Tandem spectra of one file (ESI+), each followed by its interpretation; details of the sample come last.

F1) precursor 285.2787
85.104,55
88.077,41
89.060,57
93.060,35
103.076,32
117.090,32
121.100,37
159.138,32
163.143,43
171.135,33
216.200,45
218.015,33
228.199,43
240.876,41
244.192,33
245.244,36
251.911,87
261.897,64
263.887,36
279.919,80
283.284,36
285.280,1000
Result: Best ion formula, uncertain: C18H37O2+. RT 660 s.

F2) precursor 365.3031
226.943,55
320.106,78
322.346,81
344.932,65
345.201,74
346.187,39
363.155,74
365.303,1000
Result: The ion is C21H42NaO3+. This ion alone may not settle the call. RT 655 s.

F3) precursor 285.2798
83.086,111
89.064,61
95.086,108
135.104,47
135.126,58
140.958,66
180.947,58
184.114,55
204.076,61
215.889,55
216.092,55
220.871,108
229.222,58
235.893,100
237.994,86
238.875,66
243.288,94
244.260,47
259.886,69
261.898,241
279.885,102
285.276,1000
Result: Small ions: 83.086 C6H11+. RT 659 s.

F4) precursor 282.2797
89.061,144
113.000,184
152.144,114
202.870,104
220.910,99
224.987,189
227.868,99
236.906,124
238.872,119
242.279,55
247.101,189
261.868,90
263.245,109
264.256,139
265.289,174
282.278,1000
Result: Best ion formula, uncertain: C18H36NO+. This scan alone may not settle the call. RT 658 s.

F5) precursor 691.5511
79.054,137 = C6H7+
116.068,66
159.103,68
160.948,68
161.136,71
173.128,82
195.139,80 = C12H19O2+
199.147,119 = C15H19+
213.168,119
247.167,93
261.180,71
283.271,88
331.260,64
337.263,69
355.266,1000 = C24H35O2+
356.266,172
373.273,751 = C24H37O3+
374.281,229 = C24H38O3+•
391.286,261 = C24H39O4+
655.538,86
656.542,73
691.547,154 = C42H75O7+ precursor
Result: Best ion formula, uncertain: C42H75O7+. (p = 0.83). RT 670 s.

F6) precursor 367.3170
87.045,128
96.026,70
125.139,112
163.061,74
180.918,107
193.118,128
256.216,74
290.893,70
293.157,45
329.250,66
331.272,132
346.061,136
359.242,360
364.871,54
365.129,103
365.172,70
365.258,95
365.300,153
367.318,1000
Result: Best ion formula, uncertain: C21H44NaO3+. This scan alone may not settle the call. RT 661 s.

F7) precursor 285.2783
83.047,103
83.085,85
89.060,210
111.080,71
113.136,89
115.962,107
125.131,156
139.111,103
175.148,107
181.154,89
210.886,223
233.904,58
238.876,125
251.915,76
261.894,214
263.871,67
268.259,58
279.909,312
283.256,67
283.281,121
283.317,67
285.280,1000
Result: The ion is C18H37O2+. This scan alone may not settle the call. RT 662 s.

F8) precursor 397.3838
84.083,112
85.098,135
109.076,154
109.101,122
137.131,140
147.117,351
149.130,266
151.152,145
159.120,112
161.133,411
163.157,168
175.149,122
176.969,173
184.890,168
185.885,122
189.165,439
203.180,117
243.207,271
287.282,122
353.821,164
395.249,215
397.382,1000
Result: Best ion formula, uncertain: C29H49+. Some main peaks are unassigned, so the spectrum may be mixed. RT 665 s.

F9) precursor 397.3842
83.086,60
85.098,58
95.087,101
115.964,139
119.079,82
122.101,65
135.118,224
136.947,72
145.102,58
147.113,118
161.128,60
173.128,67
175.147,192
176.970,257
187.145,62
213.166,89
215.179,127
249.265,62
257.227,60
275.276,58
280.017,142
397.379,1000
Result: The ion is C29H49+. This scan alone may not settle the call. RT 666 s.

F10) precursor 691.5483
151.075,43 = C9H11O2+
177.089,41
184.086,58
207.133,38
234.978,41
242.861,43
245.153,58 = C16H21O2+
247.173,47
273.192,46
283.262,103 = C18H35O2+
295.269,38
337.246,72
338.262,55
353.262,55
355.196,38
355.263,1000 = C24H35O2+
356.272,101 = C24H36O2+•
373.274,159 = C24H37O3+
374.276,56
389.266,81 = C24H37O4+
453.268,51
637.514,47
Result: Best ion formula, uncertain: C42H75O7+. This scan alone may not settle the call. (p = 0.81). RT 674 s.

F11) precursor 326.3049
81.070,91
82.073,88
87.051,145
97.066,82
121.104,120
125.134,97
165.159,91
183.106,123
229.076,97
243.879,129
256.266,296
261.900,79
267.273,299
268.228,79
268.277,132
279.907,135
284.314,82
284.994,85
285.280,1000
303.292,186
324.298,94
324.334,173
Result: The ion is C20H40NO2+. RT 661 s.

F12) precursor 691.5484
195.114,85
213.166,73
237.171,81 = C11H25O5+
238.080,61
247.173,89
282.295,91
299.266,59
301.275,63 = C18H37O3+
310.252,61
337.250,83
353.247,75 = C24H33O2+
355.264,1000 = C24H35O2+
356.269,228
373.231,75
373.274,481 = C24H37O3+
374.273,69
457.271,63
637.500,101 = C38H69O7+ loss of C4H6
674.566,61
688.131,75
689.054,57
689.465,137
Result: Best ion formula, uncertain: C42H75O7+. This scan alone may not settle the call. (p = 0.79). RT 676 s.

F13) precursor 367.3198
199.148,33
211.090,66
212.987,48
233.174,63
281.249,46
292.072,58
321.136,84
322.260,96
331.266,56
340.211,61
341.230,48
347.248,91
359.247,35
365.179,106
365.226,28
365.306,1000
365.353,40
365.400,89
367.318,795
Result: Best ion formula, uncertain: C21H44NaO3+. This scan alone may not settle the call. Some main peaks are unassigned, so the spectrum may be mixed. RT 659 s.

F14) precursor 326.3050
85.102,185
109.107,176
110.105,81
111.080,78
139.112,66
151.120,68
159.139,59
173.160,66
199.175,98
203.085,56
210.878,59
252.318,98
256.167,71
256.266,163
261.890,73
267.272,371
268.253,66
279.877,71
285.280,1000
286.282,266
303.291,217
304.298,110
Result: The ion is C20H40NO2+. RT 660 s.

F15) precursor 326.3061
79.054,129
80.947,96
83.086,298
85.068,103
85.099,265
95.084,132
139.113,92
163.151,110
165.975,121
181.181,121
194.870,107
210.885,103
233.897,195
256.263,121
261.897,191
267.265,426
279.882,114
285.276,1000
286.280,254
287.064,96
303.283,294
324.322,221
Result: The ion is C20H40NO2+. Some main peaks are unassigned, so the spectrum may be mixed. RT 663 s.

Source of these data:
Species: Mus musculus
MS platform: maXis
Sample: material: cecum
Title: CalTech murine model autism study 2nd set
